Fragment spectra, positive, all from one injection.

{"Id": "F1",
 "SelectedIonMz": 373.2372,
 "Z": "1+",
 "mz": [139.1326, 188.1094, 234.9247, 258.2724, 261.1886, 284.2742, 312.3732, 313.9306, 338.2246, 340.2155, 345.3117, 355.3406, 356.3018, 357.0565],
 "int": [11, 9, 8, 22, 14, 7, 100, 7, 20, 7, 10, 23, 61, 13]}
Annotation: Best ion formula, uncertain: C23H33O4+. Another ion of the same compound would help confirm this. Some main peaks are unassigned, so the spectrum may be mixed. Observed at 82.9 min. Collision energy 35.

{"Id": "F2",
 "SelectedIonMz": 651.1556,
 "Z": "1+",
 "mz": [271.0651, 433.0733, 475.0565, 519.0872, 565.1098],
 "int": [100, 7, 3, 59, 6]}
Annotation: Formula candidates: C21H37N2O17P2+ (score 0.38, explains 96%). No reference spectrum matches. Observed at 82.0 min. Collision energy 35.

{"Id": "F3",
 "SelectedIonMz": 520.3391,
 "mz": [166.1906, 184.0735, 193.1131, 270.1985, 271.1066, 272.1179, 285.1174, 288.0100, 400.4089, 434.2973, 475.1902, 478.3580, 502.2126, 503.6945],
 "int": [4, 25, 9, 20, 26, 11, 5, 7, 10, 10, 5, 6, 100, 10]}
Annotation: Best ion formula, uncertain: C26H51NO7P+. Some main peaks are unassigned, so the spectrum may be mixed. Observed at 81.9 min. Collision energy 35.

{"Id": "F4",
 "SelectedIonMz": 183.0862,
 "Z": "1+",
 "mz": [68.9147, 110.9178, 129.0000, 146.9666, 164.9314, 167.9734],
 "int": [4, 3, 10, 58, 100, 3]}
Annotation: Best ion formula, uncertain: C6H15O6+. Some main peaks are unassigned, so the spectrum may be mixed. Observed at 83.5 min. Collision energy 35.

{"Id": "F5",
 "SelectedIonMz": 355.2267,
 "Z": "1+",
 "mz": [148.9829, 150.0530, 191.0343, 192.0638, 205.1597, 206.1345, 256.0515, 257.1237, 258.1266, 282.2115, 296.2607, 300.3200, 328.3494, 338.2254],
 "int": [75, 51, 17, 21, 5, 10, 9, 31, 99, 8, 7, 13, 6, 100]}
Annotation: Best ion formula, uncertain: C23H31O3+. Some main peaks are unassigned, so the spectrum may be mixed. Observed at 83.0 min. Collision energy 35.

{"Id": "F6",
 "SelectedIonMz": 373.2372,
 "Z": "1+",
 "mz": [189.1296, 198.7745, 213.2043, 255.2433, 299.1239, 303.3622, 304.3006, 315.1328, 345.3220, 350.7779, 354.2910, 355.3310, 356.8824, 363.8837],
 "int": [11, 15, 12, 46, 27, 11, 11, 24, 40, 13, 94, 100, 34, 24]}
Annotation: Best ion formula, uncertain: C23H33O4+. Another ion of the same compound would help confirm this. Some main peaks are unassigned, so the spectrum may be mixed. Observed at 82.9 min. Collision energy 35.

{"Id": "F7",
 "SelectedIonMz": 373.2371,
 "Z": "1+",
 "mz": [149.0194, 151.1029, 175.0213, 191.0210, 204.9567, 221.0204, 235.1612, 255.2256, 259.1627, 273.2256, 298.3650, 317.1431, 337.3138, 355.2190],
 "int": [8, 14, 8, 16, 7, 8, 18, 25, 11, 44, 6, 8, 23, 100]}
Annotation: Best ion formula, uncertain: C23H33O4+. Another ion of the same compound would help confirm this. Some main peaks are unassigned, so the spectrum may be mixed. Observed at 83.3 min. Collision energy 35.

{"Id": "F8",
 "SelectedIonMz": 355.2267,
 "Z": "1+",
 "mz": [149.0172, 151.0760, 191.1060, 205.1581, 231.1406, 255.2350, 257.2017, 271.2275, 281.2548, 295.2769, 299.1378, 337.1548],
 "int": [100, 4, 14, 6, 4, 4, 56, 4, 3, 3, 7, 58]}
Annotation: Best ion formula, uncertain: C23H31O3+. A better scan would help confirm this. Some main peaks are unassigned, so the spectrum may be mixed. Observed at 82.9 min. Collision energy 35.

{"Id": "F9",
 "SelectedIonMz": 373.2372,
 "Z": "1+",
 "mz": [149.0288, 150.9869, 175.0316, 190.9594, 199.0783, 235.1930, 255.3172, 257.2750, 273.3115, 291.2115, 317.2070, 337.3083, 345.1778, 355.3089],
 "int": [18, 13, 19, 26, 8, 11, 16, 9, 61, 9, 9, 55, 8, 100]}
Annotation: Best ion formula, uncertain: C23H33O4+. Another ion of the same compound would help confirm this. Some main peaks are unassigned, so the spectrum may be mixed. Observed at 83.4 min. Collision energy 35.

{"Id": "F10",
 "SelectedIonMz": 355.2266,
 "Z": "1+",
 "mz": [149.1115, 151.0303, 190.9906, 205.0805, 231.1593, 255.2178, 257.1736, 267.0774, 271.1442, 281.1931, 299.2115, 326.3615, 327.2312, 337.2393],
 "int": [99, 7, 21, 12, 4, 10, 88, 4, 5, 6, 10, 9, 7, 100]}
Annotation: Best ion formula, uncertain: C23H31O3+. A better scan would help confirm this. Some main peaks are unassigned, so the spectrum may be mixed. Observed at 82.9 min. Collision energy 35.

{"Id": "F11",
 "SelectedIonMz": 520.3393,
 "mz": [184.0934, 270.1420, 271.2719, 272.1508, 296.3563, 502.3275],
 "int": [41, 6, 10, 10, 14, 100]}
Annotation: Best ion formula, uncertain: C26H51NO7P+. A better scan would help confirm this. Confidence 0.71. Observed at 81.8 min. Collision energy 35.
Annotated peaks: 502.3275 = C26H49NO6P+ loss of H2O

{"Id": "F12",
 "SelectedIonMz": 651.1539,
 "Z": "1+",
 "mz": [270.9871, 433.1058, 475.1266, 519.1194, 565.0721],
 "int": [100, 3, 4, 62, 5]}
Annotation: Formula candidates: C23H32N4O16P+ (score 0.19, explains 89%). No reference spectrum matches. Observed at 81.4 min. Collision energy 35.

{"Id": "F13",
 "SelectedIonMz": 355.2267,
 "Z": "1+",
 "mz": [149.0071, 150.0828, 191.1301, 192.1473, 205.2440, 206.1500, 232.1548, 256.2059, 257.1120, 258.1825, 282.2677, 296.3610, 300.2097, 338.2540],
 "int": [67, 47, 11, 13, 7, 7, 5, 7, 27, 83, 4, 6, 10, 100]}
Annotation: Best ion formula, uncertain: C23H31O3+. A better scan would help confirm this. Some main peaks are unassigned, so the spectrum may be mixed. Observed at 83.0 min. Collision energy 35.

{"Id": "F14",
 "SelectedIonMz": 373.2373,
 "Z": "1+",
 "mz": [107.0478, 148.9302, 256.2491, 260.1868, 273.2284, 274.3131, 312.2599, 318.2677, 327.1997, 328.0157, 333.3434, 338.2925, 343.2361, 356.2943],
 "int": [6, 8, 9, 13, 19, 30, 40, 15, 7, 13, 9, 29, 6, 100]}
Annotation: Best ion formula, uncertain: C23H33O4+. Another ion of the same compound would help confirm this. Some main peaks are unassigned, so the spectrum may be mixed. Observed at 83.4 min. Collision energy 35.

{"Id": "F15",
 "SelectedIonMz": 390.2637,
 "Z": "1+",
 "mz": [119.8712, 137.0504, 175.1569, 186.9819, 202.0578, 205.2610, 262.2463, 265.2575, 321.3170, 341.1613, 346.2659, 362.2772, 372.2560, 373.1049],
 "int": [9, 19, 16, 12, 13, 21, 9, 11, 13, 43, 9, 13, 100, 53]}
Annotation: Best ion formula, uncertain: C23H36NO4+. Some main peaks are unassigned, so the spectrum may be mixed. Observed at 83.0 min. Collision energy 35.

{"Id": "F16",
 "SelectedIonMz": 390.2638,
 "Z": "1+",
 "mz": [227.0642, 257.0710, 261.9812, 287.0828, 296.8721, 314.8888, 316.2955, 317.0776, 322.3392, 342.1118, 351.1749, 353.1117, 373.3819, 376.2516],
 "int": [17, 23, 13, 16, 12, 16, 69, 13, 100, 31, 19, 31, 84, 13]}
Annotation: Best ion formula, uncertain: C23H36NO4+. Some main peaks are unassigned, so the spectrum may be mixed. Observed at 83.2 min. Collision energy 35.

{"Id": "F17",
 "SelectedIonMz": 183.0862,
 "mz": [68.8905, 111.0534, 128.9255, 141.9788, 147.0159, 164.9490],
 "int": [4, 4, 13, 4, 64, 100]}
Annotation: Best ion formula, uncertain: C6H15O6+. Some main peaks are unassigned, so the spectrum may be mixed. Observed at 81.3 min. Collision energy 35.

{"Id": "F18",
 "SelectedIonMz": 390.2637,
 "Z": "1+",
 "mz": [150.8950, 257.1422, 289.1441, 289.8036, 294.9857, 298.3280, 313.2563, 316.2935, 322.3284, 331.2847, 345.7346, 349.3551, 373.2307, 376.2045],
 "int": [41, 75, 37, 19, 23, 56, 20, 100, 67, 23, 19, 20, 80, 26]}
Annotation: Best ion formula, uncertain: C23H36NO4+. Some main peaks are unassigned, so the spectrum may be mixed. Observed at 83.2 min. Collision energy 35.

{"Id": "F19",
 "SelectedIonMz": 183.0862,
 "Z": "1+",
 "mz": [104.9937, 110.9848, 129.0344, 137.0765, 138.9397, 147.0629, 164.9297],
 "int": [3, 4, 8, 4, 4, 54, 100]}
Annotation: Best ion formula, uncertain: C6H15O6+. A better scan would help confirm this. Some main peaks are unassigned, so the spectrum may be mixed. Observed at 81.9 min. Collision energy 35.

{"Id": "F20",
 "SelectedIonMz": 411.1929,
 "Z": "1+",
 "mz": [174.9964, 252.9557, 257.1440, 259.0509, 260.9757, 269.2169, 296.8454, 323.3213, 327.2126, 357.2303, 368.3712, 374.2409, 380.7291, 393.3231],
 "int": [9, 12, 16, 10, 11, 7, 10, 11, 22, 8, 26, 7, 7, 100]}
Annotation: Best ion formula, uncertain: C23H32KO4+. Another ion of the same compound would help confirm this. Some main peaks are unassigned, so the spectrum may be mixed. Observed at 83.3 min. Collision energy 35.

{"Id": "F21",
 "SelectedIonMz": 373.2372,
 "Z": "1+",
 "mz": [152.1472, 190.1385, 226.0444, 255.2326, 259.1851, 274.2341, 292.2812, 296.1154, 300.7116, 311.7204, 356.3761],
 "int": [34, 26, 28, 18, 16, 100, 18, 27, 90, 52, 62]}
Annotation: Best ion formula, uncertain: C23H33O4+. Another ion of the same compound would help confirm this. Some main peaks are unassigned, so the spectrum may be mixed. Observed at 83.0 min. Collision energy 35.

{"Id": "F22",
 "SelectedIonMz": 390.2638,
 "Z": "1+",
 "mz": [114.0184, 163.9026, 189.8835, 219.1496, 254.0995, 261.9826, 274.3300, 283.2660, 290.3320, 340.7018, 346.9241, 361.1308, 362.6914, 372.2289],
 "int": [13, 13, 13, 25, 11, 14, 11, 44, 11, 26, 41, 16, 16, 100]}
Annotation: Best ion formula, uncertain: C23H36NO4+. Some main peaks are unassigned, so the spectrum may be mixed. Observed at 83.4 min. Collision energy 35.

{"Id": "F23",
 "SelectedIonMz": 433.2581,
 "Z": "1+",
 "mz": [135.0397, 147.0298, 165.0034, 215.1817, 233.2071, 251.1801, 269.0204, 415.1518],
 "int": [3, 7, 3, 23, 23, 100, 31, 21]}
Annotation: Best ion formula, uncertain: C25H37O6+. Confidence 0.60. Observed at 83.1 min. Collision energy 35.
Annotated peaks: 251.1801 = C19H23+ loss of C6H14O6

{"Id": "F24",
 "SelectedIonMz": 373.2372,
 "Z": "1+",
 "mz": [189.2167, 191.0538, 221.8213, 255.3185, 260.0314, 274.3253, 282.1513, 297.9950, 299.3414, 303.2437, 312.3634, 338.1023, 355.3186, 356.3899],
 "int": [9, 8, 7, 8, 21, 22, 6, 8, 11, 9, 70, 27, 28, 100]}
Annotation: Best ion formula, uncertain: C23H33O4+. Another ion of the same compound would help confirm this. Some main peaks are unassigned, so the spectrum may be mixed. Observed at 83.4 min. Collision energy 35.

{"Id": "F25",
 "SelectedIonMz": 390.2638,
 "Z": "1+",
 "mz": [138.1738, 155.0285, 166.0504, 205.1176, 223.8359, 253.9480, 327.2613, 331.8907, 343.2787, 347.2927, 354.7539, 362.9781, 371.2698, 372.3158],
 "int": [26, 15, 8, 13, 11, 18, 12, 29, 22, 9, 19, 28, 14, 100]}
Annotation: Best ion formula, uncertain: C23H36NO4+. A better scan would help confirm this. Some main peaks are unassigned, so the spectrum may be mixed. Observed at 83.4 min. Collision energy 35.

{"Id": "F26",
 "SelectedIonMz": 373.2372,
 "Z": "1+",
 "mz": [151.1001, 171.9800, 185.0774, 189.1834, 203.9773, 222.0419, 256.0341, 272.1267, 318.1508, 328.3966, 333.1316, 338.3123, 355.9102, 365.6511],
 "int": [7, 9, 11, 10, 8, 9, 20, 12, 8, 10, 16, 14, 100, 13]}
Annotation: Best ion formula, uncertain: C23H33O4+. Another ion of the same compound would help confirm this. Some main peaks are unassigned, so the spectrum may be mixed. Observed at 83.0 min. Collision energy 35.

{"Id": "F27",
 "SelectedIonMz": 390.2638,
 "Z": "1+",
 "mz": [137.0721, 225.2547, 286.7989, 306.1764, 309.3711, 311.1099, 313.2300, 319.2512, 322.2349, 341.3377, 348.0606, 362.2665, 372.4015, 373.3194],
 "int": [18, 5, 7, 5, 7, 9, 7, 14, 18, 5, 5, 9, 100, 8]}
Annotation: Best ion formula, uncertain: C23H36NO4+. A better scan would help confirm this. Some main peaks are unassigned, so the spectrum may be mixed. Observed at 83.5 min. Collision energy 35.

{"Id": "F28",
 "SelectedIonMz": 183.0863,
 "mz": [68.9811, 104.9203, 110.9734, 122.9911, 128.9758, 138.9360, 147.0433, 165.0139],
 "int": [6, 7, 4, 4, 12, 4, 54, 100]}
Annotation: Best ion formula, uncertain: C6H15O6+. A better scan would help confirm this. Some main peaks are unassigned, so the spectrum may be mixed. Observed at 82.0 min. Collision energy 35.

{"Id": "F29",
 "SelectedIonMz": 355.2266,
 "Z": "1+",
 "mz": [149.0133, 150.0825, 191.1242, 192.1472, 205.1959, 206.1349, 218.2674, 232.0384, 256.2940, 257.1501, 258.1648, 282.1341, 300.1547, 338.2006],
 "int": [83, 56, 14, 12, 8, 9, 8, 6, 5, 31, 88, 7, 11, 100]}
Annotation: Best ion formula, uncertain: C23H31O3+. A better scan would help confirm this. Some main peaks are unassigned, so the spectrum may be mixed. Observed at 83.1 min. Collision energy 35.

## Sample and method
Listed for the study as a whole: Petroselinum crispum, blank sample
Acquired on: LTQ-FT (Thermo Fisher Scientific)
This injection: organism: Petroselinum crispum; cultivar: Paramount; tissue: shoot
Data set: LC-MS analysis of parsley
Repository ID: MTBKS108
